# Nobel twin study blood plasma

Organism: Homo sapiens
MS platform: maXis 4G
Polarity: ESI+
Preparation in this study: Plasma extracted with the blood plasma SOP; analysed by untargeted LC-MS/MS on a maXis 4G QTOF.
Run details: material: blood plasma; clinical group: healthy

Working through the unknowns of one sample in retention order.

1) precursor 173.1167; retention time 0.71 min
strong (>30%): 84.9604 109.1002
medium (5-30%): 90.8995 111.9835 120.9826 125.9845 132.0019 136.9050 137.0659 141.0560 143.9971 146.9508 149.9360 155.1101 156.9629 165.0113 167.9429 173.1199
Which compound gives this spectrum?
Tentative composition C9H17O3+. This scan alone may not settle the call. Some main peaks are unassigned, so the spectrum may be mixed.

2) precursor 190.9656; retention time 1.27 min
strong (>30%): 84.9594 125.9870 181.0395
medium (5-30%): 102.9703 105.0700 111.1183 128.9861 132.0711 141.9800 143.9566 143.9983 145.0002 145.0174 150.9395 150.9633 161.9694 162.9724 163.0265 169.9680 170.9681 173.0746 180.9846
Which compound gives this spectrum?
Likely inorganic or metal-containing ion. (p = 0.65)

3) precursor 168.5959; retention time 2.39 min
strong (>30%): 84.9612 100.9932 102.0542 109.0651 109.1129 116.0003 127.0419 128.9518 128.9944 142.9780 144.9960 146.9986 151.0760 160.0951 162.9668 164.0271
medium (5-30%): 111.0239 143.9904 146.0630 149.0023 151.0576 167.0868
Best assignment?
No confident match or formula.
